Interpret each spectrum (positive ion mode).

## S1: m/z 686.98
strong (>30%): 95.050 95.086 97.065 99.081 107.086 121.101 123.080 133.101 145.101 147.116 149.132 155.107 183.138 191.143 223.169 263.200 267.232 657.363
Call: Small ions: 149.132 C11H17+, 133.101 C10H13+, 121.101 C9H13+, 107.086 C8H11+, 99.081 C6H11O+, 97.065 C6H9O+, 95.086 C7H11+, 95.050 C6H7O+. Eluted at 10.7 min.

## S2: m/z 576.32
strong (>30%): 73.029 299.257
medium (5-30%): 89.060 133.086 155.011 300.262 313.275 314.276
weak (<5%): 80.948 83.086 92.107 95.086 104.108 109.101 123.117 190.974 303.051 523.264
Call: Small ions: 89.060 C4H9O2+, 73.029 C3H5O2+. Eluted at 10.7 min.

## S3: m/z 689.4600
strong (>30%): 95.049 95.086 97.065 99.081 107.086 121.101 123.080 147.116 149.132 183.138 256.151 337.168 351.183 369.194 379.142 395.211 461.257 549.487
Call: Small ions: 121.101 C9H13+, 107.086 C8H11+, 99.081 C6H11O+, 97.065 C6H9O+, 95.086 C7H11+, 95.049 C6H7O+. Eluted at 10.8 min.

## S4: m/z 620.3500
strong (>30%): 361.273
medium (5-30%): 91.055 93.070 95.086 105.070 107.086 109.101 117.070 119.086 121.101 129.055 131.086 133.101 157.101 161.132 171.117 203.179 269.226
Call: Small ions: 157.101 C12H13+, 133.101 C10H13+, 131.086 C10H11+, 129.055 C6H9O3+, 121.101 C9H13+, 119.086 C9H11+, 117.070 C9H9+, 109.101 C8H13+, 107.086 C8H11+, 105.070 C8H9+, 95.086 C7H11+, 93.070 C7H9+, 91.055 C7H7+. Eluted at 10.8 min.

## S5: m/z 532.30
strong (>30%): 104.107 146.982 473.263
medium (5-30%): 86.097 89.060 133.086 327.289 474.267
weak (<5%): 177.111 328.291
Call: Small ions: 104.107 C5H14NO+, 89.060 C4H9O2+, 86.097 C5H12N+. Eluted at 10.8 min.

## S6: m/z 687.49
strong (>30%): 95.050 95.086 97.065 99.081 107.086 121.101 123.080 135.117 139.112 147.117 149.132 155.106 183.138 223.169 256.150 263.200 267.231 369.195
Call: Small ions: 135.117 C10H15+, 121.101 C9H13+, 107.086 C8H11+, 99.081 C6H11O+, 97.065 C6H9O+, 95.086 C7H11+, 95.050 C6H7O+. Eluted at 10.9 min.

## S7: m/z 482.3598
strong (>30%): 104.107 184.073 482.360
medium (5-30%): 58.066 86.097 125.000 327.289
weak (<5%): 60.081 105.110 185.077 328.293 464.310
Call: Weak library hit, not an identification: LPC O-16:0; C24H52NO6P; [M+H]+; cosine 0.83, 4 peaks. Small ions: 104.107 C5H14NO+, 86.097 C5H12N+, 58.066 C3H8N+. Eluted at 11.0 min.

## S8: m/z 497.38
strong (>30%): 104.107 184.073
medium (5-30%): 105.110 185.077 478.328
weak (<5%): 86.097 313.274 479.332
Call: Tentatively the lipid LPC O-17:0 (C25H54NO6P, [M+H]+). The selected precursor is its M+1 isotope peak. Estimated probability 0.52. Eluted at 11.0 min.

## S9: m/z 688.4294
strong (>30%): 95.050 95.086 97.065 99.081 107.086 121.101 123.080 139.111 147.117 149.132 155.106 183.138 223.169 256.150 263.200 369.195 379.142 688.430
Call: Small ions: 121.101 C9H13+, 107.086 C8H11+, 99.081 C6H11O+, 97.065 C6H9O+, 95.086 C7H11+, 95.050 C6H7O+. Eluted at 11.0 min.

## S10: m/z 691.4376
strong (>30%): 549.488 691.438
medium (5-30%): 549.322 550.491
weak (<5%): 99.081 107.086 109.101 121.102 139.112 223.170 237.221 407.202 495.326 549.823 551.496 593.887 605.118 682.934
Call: Small ions: 121.102 C9H13+, 109.101 C8H13+. Eluted at 11.0 min.

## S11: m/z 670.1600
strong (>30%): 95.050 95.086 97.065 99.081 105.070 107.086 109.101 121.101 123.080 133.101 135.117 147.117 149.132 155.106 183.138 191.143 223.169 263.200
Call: Small ions: 149.132 C11H17+, 147.117 C11H15+, 135.117 C10H15+, 133.101 C10H13+, 121.101 C9H13+, 109.101 C8H13+, 107.086 C8H11+, 105.070 C8H9+, 99.081 C6H11O+, 97.065 C6H9O+, 95.086 C7H11+, 95.050 C6H7O+. Eluted at 11.0 min.

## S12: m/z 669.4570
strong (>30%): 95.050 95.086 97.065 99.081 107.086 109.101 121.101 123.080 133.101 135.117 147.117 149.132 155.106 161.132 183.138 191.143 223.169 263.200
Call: Small ions: 149.132 C11H17+, 147.117 C11H15+, 135.117 C10H15+, 133.101 C10H13+, 121.101 C9H13+, 109.101 C8H13+, 107.086 C8H11+, 99.081 C6H11O+, 97.065 C6H9O+, 95.086 C7H11+, 95.050 C6H7O+. Eluted at 11.0 min.

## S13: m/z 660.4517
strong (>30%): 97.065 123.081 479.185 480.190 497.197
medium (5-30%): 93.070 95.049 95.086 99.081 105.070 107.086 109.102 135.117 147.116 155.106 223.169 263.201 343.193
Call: Small ions: 135.117 C10H15+, 123.081 C8H11O+, 109.102 C8H13+, 107.086 C8H11+, 105.070 C8H9+, 99.081 C6H11O+, 97.065 C6H9O+, 95.086 C7H11+, 95.049 C6H7O+, 93.070 C7H9+. Eluted at 11.0 min.

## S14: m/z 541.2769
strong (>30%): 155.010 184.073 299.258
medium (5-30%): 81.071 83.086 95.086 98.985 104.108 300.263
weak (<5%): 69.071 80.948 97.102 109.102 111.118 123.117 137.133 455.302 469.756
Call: Small ions: 104.108 C5H14NO+, 95.086 C7H11+, 83.086 C6H11+, 81.071 C6H9+. Eluted at 11.1 min.

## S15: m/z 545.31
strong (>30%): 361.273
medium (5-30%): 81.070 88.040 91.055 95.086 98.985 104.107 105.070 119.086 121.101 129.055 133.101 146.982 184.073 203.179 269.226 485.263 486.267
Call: Small ions: 133.101 C10H13+, 129.055 C6H9O3+, 121.101 C9H13+, 119.086 C9H11+, 105.070 C8H9+, 104.107 C5H14NO+, 95.086 C7H11+, 91.055 C7H7+, 88.040 C3H6NO2+, 81.070 C6H9+. Eluted at 11.1 min.

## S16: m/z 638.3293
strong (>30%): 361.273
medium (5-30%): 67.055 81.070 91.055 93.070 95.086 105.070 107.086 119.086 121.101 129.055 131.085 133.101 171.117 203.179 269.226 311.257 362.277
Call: Small ions: 171.117 C13H15+, 133.101 C10H13+, 131.085 C10H11+, 121.101 C9H13+, 119.086 C9H11+, 107.086 C8H11+, 105.070 C8H9+, 95.086 C7H11+, 93.070 C7H9+, 91.055 C7H7+, 81.070 C6H9+, 67.055 C5H7+. Eluted at 11.1 min.

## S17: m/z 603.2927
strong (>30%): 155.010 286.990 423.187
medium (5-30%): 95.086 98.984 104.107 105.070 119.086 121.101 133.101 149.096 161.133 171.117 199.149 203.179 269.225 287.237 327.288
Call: Small ions: 171.117 C13H15+, 161.133 C12H17+, 133.101 C10H13+, 121.101 C9H13+, 119.086 C9H11+, 105.070 C8H9+, 104.107 C5H14NO+, 95.086 C7H11+. Eluted at 11.1 min.

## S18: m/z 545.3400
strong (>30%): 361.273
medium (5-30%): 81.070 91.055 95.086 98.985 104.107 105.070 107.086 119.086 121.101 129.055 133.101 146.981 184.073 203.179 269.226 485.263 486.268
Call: Small ions: 133.101 C10H13+, 121.101 C9H13+, 119.086 C9H11+, 107.086 C8H11+, 105.070 C8H9+, 104.107 C5H14NO+, 95.086 C7H11+, 91.055 C7H7+, 81.070 C6H9+. Eluted at 11.1 min.

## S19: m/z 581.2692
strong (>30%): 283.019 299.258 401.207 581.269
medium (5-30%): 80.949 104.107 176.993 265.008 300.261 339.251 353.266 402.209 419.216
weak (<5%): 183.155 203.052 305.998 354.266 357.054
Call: Small ions: 104.107 C5H14NO+. Eluted at 11.2 min.

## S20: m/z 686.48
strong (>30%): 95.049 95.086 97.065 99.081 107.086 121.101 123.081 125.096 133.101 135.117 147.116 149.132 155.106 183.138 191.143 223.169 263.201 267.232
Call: Small ions: 149.132 C11H17+, 135.117 C10H15+, 121.101 C9H13+, 107.086 C8H11+, 99.081 C6H11O+, 97.065 C6H9O+, 95.086 C7H11+, 95.049 C6H7O+. Eluted at 11.2 min.

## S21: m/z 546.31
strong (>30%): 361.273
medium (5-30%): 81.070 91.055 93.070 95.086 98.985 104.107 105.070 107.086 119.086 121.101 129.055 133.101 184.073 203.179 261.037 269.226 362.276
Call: Small ions: 133.101 C10H13+, 121.101 C9H13+, 119.086 C9H11+, 107.086 C8H11+, 105.070 C8H9+, 104.107 C5H14NO+, 95.086 C7H11+, 93.070 C7H9+, 91.055 C7H7+, 81.070 C6H9+. Eluted at 11.3 min.

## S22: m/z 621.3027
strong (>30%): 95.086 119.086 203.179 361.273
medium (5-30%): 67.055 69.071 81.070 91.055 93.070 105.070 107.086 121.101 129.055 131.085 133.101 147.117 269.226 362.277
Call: Small ions: 147.117 C11H15+, 133.101 C10H13+, 131.085 C10H11+, 121.101 C9H13+, 119.086 C9H11+, 107.086 C8H11+, 105.070 C8H9+, 95.086 C7H11+, 93.070 C7H9+, 91.055 C7H7+, 81.070 C6H9+, 69.071 C5H9+, 67.055 C5H7+. Eluted at 11.3 min.

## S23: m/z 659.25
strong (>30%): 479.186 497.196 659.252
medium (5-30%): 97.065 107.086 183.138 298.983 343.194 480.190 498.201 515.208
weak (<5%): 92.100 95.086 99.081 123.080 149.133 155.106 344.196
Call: Small ions: 107.086 C8H11+, 97.065 C6H9O+. Eluted at 11.3 min.

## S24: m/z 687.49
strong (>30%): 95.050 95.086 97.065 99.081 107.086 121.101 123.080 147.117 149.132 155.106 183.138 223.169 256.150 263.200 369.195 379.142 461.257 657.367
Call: Small ions: 147.117 C11H15+, 121.101 C9H13+, 107.086 C8H11+, 99.081 C6H11O+, 97.065 C6H9O+, 95.086 C7H11+, 95.050 C6H7O+. Eluted at 11.3 min.

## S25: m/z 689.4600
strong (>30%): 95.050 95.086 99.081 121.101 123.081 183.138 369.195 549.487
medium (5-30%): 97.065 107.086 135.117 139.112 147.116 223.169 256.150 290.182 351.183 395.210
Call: Small ions: 135.117 C10H15+, 123.081 C8H11O+, 121.101 C9H13+, 107.086 C8H11+, 99.081 C6H11O+, 97.065 C6H9O+, 95.086 C7H11+, 95.050 C6H7O+. Eluted at 11.4 min.

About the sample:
Organism: Theonella swinhoei
Mass spectrometer: Q Exactive
Preparation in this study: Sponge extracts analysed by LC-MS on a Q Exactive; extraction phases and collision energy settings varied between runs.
Dataset: Theonella swinhoei (white chemotype)
